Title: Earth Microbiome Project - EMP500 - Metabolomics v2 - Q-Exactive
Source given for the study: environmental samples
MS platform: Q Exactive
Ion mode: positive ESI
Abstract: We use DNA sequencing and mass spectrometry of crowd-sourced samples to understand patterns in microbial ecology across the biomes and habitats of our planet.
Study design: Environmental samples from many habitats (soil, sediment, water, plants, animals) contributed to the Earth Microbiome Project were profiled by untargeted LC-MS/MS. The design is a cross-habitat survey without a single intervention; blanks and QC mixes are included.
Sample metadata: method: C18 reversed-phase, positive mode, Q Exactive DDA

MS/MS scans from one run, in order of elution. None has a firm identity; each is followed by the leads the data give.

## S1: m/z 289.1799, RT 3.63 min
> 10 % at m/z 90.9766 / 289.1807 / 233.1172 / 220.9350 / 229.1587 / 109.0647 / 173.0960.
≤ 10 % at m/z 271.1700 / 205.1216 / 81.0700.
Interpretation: Tentative composition C18H25O3+.

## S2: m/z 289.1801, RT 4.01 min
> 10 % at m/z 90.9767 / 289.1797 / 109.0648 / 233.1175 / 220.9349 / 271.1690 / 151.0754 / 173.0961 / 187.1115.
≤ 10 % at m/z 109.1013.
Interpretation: Ion formula C18H25O3+; adduct and structure open.

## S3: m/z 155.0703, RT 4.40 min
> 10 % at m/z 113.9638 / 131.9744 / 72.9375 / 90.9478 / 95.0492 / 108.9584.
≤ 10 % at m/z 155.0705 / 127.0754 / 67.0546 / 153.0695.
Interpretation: Ion formula C8H11O3+; adduct and structure open. Much of the strong signal is not assigned to this ion.

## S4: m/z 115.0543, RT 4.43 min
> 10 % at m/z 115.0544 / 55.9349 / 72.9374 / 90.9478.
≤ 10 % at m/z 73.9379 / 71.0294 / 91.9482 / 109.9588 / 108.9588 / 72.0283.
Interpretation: Reads as inorganic or metal-containing ion. This scan alone may not settle the call. (p = 0.78)

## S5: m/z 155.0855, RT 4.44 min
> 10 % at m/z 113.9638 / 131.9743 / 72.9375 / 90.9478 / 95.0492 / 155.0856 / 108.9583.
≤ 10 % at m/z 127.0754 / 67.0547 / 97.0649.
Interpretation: Tentative composition C12H11+. Possibly formed in the source. Much of the strong signal is not assigned to this ion.

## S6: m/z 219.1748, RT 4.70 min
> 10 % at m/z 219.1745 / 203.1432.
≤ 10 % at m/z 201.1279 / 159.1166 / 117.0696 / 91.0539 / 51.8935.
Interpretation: Tentative composition C15H23O+. (p = 0.71).
Peaks:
  m/z 91.0539 C7H7+
  m/z 117.0696 C9H9+
  m/z 159.1166 C12H15+
  m/z 203.1432 C14H19O+
  m/z 219.1745 C15H23O+ (precursor)

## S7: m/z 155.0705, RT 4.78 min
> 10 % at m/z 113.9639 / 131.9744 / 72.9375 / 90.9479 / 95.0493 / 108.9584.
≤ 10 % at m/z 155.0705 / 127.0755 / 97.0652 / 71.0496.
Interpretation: Ion formula C8H11O3+; adduct and structure open. Much of the strong signal is not assigned to this ion.

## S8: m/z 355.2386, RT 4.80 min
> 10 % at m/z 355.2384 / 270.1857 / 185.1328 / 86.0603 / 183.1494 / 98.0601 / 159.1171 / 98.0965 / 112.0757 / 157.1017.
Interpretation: Tentative composition C22H31N2O2+. (p = 0.82).
Peaks:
  m/z 86.0603 C4H8NO+
  m/z 98.0601 C5H8NO+
  m/z 98.0965 C6H12N+
  m/z 112.0757 C6H10NO+
  m/z 157.1017 C12H13+
  m/z 159.1171 C12H15+
  m/z 183.1494 C10H19N2O+
  m/z 185.1328 C14H17+
  m/z 270.1857 C18H24NO+
  m/z 355.2384 C22H31N2O2+ (precursor)

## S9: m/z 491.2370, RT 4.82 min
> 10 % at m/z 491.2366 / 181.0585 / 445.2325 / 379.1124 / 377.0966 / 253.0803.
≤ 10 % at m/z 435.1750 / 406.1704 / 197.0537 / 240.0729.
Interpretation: Precursor loses CH2O2 to 445.2325, C4H8 to 435.1750. Ranked ion formulas (unconfirmed): C23H36N2NaO8+, score 0.37.

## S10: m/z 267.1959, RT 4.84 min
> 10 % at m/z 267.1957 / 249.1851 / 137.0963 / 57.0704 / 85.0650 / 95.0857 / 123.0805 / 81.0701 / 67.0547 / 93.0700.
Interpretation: Ion C16H27O3+, likely [M+H]+ of C16H26O3; structure open. (p = 0.80).
Peaks:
  m/z 57.0704 C4H9+
  m/z 67.0547 C5H7+
  m/z 81.0701 C6H9+
  m/z 85.0650 C5H9O+
  m/z 93.0700 C7H9+
  m/z 95.0857 C7H11+
  m/z 123.0805 C8H11O+
  m/z 137.0963 C9H13O+
  m/z 249.1851 C16H25O2+
  m/z 267.1957 C16H27O3+ (precursor)
Candidates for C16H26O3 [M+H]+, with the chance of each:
  9-(5-propylfuran-2-yl)nonanoic acid, CCCc1ccc(CCCCCCCCC(=O)O)o1 (0.24)
  5-Butyl-2-furanoctanoic acid, CCCCc1ccc(CCCCCCCC(=O)O)o1 (0.13)
  not listed (0.63)

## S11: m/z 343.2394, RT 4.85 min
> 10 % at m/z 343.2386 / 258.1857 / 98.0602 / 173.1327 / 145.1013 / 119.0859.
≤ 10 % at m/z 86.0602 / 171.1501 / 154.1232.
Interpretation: By mass alone: 173.1327 C13H17+, 154.1232 C9H16NO+, 145.1013 C11H13+, 119.0859 C9H11+, 98.0602 C5H8NO+, 86.0602 C4H8NO+.

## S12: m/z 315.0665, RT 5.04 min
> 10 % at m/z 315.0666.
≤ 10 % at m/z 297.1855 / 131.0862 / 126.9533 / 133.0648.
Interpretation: Ion formula C15H16NaO4S+; adduct and structure open. This ion alone may not settle the call.

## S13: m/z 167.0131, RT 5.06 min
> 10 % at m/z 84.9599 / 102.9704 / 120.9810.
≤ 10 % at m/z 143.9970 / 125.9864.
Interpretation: Reads as inorganic or metal-containing ion. (p = 0.80)

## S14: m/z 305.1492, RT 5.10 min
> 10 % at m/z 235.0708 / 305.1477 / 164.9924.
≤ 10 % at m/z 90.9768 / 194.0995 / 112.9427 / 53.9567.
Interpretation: Ranked ion formulas (unconfirmed): C12H27NaO5P+, score 0.22.

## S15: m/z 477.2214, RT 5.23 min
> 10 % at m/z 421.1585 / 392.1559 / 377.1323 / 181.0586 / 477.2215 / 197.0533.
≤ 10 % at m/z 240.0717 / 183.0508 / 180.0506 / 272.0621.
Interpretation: Precursor loses C4H8 to 421.1585. Ranked ion formulas (unconfirmed): C22H34N2NaO8+, score 0.12.

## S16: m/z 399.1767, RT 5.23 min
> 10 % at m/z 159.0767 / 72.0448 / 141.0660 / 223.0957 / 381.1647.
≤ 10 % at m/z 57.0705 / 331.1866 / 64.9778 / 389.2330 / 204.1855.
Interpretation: Tentative composition C18H27N2O8+. (p = 0.54).
Peaks:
  m/z 57.0705 C4H9+
  m/z 72.0448 C3H6NO+
  m/z 141.0660 C6H9N2O2+
  m/z 159.0767 C6H11N2O3+
  m/z 223.0957 C12H15O4+

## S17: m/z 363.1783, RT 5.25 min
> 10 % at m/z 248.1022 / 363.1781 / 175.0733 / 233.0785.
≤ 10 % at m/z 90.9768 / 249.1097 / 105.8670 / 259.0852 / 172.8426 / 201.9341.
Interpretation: Ion C18H28NaO6+, likely [M+Na]+ of C18H28O6; structure open. (p = 0.78).
Peaks:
  m/z 175.0733 C9H12NaO2+
  m/z 233.0785 C11H14NaO4+
  m/z 248.1022 C12H17NaO4+•
  m/z 363.1781 C18H28NaO6+ (precursor)

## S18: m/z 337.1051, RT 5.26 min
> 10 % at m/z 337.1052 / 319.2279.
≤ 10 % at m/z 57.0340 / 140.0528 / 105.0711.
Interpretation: Tentative composition C18H18NaO5+. This scan alone may not settle the call.

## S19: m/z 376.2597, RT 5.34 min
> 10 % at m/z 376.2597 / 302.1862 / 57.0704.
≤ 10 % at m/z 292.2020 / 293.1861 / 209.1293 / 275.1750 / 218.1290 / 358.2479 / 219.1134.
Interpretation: Likely CC(C)(C)C(=O)Nc1cc(NC(=O)C(C)(C)C)cc(NC(=O)C(C)(C)C)c1 (C21H33N3O3, [M+H]+). Likely class: Benzene and substituted derivatives. (p = 0.75).
Peaks:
  m/z 57.0704 C4H9+ (piece *C(C)(C)C)
  m/z 209.1293 C11H17N2O2+
  m/z 218.1290 C12H16N3O+
  m/z 219.1134 C12H15N2O2+
  m/z 275.1750 C16H23N2O2+ (piece *c1cc(NC(=O)C(C)(C)C)cc(NC(=O)C(C)(C)C)c1)
  m/z 292.2020 C16H26N3O2+ (piece *Nc1cc(NC(=O)C(C)(C)C)cc(NC(=O)C(C)(C)C)c1)
  m/z 293.1861 C16H25N2O3+
  m/z 302.1862 C17H24N3O2+
  m/z 376.2597 C21H34N3O3+ (precursor)
Candidates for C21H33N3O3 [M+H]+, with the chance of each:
  CC(C)(C)C(=O)Nc1cc(NC(=O)C(C)(C)C)cc(NC(=O)C(C)(C)C)c1 (0.75)
  not listed (0.25)

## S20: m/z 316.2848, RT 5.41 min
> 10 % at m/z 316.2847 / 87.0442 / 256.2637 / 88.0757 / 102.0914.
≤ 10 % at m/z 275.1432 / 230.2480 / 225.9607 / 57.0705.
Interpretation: Tentatively 2-[dodecyl(2-hydroxyethyl)amino]ethyl acetate, CCCCCCCCCCCCN(CCO)CCOC(C)=O or a related isomer (C18H37NO3, [M+H]+). (p = 0.51).
Peaks:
  m/z 57.0705 C4H9+
  m/z 87.0442 C4H7O2+
  m/z 88.0757 C4H10NO+
  m/z 102.0914 C5H12NO+
  m/z 230.2480 C14H32NO+
  m/z 256.2637 C16H34NO+
  m/z 316.2847 C18H38NO3+ (precursor)
Candidates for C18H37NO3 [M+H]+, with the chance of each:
  2-[dodecyl(2-hydroxyethyl)amino]ethyl acetate, CCCCCCCCCCCCN(CCO)CCOC(C)=O (0.35)
  not listed (0.65)

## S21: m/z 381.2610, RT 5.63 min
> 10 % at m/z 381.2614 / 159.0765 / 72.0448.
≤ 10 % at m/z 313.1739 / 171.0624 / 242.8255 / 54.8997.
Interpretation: Tentative composition C20H38NaO5+. This scan alone may not settle the call.

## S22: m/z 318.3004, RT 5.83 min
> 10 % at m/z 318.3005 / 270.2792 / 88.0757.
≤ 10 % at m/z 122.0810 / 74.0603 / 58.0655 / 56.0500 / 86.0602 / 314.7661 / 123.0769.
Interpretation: Tentatively N,N-bis(2-hydroxyethyl)tetradecan-1-amine oxide, CCCCCCCCCCCCCC[N+]([O-])(CCO)CCO or a related isomer (C18H39NO3, [M+H]+). Likely class: Organonitrogen compounds. (p = 0.66).
Peaks:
  m/z 56.0500 C3H6N+
  m/z 58.0655 C3H8N+
  m/z 74.0603 C3H8NO+
  m/z 86.0602 C4H8NO+
  m/z 88.0757 C4H10NO+
  m/z 122.0810 C4H12NO3+
  m/z 270.2792 C17H36NO+
  m/z 318.3005 C18H40NO3+ (precursor)
Candidates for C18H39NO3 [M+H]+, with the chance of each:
  N,N-bis(2-hydroxyethyl)tetradecan-1-amine oxide, CCCCCCCCCCCCCC[N+]([O-])(CCO)CCO (0.66)
  not listed (0.34)

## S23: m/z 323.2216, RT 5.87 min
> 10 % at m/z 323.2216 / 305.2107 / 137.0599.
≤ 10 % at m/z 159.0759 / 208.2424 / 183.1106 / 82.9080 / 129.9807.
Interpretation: Tentative composition C19H31O4+. (p = 0.71).
Peaks:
  m/z 137.0599 C8H9O2+
  m/z 305.2107 C19H29O3+
  m/z 323.2216 C19H31O4+ (precursor)
Candidates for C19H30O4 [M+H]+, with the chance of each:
  COc1cc(CC(O)C(=O)CC(C)CCCC(C)C)ccc1O (0.14)
  3-hydroxy-1-(4-hydroxy-3-methoxyphenyl)dodecan-2-one, CCCCCCCCCC(O)C(=O)Cc1ccc(O)c(OC)c1 (0.05)
  not listed (0.81)

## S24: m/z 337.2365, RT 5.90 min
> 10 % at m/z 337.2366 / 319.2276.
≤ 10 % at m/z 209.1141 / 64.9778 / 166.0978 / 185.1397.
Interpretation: Tentative composition C20H33O4+. This scan alone may not settle the call. (p = 0.84).
Peaks:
  m/z 319.2276 C20H31O3+
  m/z 337.2366 C20H33O4+ (precursor)

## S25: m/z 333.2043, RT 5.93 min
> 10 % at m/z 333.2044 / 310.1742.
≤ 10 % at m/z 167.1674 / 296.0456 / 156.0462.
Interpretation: Ion formula C18H30NaO4+; adduct and structure open. This ion alone may not settle the call.

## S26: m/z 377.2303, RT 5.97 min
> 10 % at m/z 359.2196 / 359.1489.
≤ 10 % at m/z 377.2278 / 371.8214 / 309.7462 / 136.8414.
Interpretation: Ion C20H34NaO5+, likely [M+Na]+ of C20H34O5; structure open. (p = 0.71).
Peaks:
  m/z 359.2196 C20H32NaO4+
  m/z 377.2278 C20H34NaO5+ (precursor)
Candidates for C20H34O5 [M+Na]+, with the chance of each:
  alprostadil, CCCCCC(O)C=CC1C(O)CC(=O)C1CCCCCCC(=O)O (0.27)
  not listed (0.73)

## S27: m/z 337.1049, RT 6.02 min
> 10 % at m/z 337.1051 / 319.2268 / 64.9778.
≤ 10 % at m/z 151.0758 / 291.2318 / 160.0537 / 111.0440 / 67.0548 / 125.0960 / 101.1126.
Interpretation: Tentative composition C18H18NaO5+. This scan alone may not settle the call.

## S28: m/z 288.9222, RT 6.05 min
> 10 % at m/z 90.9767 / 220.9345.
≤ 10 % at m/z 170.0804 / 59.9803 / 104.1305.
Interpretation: Reads as inorganic or metal-containing ion. (p = 0.65)

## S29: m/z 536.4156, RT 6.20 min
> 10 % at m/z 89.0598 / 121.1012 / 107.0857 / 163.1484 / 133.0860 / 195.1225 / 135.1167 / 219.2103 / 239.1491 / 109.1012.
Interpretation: Ion C28H58NO8+, likely [M+NH4]+ of C28H54O8; structure open. (p = 0.76).
Peaks:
  m/z 107.0857 C8H11+
  m/z 109.1012 C8H13+
  m/z 121.1012 C9H13+
  m/z 135.1167 C10H15+
  m/z 163.1484 C12H19+
  m/z 195.1225 C8H19O5+
  m/z 219.2103 C16H27+
  m/z 239.1491 C10H23O6+

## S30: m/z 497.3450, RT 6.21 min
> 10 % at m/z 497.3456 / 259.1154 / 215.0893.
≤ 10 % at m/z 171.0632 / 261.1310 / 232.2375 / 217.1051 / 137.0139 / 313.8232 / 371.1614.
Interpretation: Tentative composition C26H50NaO7+. (p = 0.64).
Peaks:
  m/z 171.0632 C6H12NaO4+
  m/z 215.0893 C8H16NaO5+
  m/z 217.1051 C8H18NaO5+
  m/z 259.1154 C10H20NaO6+
  m/z 261.1310 C10H22NaO6+
  m/z 497.3456 C26H50NaO7+ (precursor)

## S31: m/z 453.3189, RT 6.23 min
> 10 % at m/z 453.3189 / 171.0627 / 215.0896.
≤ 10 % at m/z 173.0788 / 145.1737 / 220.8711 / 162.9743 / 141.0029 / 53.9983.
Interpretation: Tentative composition C24H46NaO6+. (p = 0.64).
Peaks:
  m/z 171.0627 C6H12NaO4+
  m/z 173.0788 C6H14NaO4+
  m/z 215.0896 C8H16NaO5+
  m/z 453.3189 C24H46NaO6+ (precursor)

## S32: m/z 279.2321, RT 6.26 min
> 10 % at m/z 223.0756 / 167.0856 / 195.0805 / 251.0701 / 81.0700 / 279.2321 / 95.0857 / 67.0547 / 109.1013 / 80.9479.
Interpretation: Ion formula C18H31O2+; adduct and structure open. This scan alone may not settle the call. Much of the strong signal is not assigned to this ion.

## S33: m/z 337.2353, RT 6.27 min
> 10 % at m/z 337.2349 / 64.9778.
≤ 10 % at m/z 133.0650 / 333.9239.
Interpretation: Tentative composition C18H34NaO4+. This ion alone may not settle the call.

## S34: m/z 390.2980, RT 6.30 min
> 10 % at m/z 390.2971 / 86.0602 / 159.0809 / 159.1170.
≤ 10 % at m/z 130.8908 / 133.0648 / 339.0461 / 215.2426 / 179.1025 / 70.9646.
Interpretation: Tentative composition C22H41NNaO3+. This ion alone may not settle the call.
